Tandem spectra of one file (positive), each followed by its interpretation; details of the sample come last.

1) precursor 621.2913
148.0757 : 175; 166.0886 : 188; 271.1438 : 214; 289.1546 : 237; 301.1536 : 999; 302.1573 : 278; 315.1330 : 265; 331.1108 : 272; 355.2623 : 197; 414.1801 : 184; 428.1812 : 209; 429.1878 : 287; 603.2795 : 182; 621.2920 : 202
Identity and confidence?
Ion C33H41N4O8+, likely [M+H]+ of C33H40N4O8; structure open. Likely class: Tetrapyrroles and derivatives. A better scan would help confirm this. Estimated probability 0.89. It comes off at 4.3 min.
Fragment ions: 148.0757 C9H10NO+; 271.1438 C16H19N2O2+; 289.1546 C16H21N2O3+; 301.1536 C17H21N2O3+; 315.1330 C17H19N2O4+; 331.1108 C25H15O+; 355.2623 C24H35O2+; 414.1801 C25H24N3O3+; 428.1812 C22H26N3O6+; 429.1878 C31H25O2+; 603.2795 C33H39N4O7+ (H2O lost); 621.2920 C33H41N4O8+ precursor

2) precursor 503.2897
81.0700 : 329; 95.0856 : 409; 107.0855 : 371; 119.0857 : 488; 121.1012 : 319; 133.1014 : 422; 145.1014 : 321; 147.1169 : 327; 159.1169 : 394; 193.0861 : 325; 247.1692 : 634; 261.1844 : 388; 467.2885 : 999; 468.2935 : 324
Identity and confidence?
Small ions: 159.1169 C12H15+, 147.1169 C11H15+, 145.1014 C11H13+, 133.1014 C10H13+, 121.1012 C9H13+, 119.0857 C9H11+, 107.0855 C8H11+, 95.0856 C7H11+, 81.0700 C6H9+. Ranked ion formulas (unconfirmed): C31H39N2O4+ 0.21. It comes off at 4.7 min.

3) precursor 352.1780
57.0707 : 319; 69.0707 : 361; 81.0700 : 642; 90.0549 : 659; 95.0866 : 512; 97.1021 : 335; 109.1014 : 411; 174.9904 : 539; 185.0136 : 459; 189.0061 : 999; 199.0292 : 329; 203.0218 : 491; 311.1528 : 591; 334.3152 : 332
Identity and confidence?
Small ions: 109.1014 C8H13+, 97.1021 C7H13+, 95.0866 C7H11+, 90.0549 C3H8NO2+, 81.0700 C6H9+, 69.0707 C5H9+, 57.0707 C4H9+. It comes off at 5.7 min.

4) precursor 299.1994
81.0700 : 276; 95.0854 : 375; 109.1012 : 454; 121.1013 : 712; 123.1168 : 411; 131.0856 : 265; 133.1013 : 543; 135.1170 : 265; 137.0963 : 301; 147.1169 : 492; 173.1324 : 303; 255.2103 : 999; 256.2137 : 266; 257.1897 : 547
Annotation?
The ion is C18H28NaO2+. This ion alone may not settle the call. Estimated probability 0.96. It comes off at 4.9 min.
Fragment ions: 81.0700 C6H9+; 95.0854 C7H11+; 109.1012 C8H13+; 121.1013 C9H13+; 123.1168 C9H15+; 131.0856 C10H11+; 133.1013 C10H13+; 135.1170 C10H15+; 137.0963 C9H13O+; 147.1169 C11H15+; 173.1324 C13H17+; 257.1897 C18H25O+ (H3NaO lost)

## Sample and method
Organism or sample type: Mus musculus
Instrument: Q-Exactive
Preparation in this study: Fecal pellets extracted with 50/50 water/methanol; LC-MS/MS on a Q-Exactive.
Latitude and longitude as deposited: 32.84 N, 117.26 W
Medium: high-fat diet
Genotype: LDLR knockout
Extract: 50/50 water/methanol
Setting: On counter
Cage: 4
Material: feces
Treatment: room air control
Time: collection 11
Dose: 8 weeks
Study: Mouse Fecal Metabolites
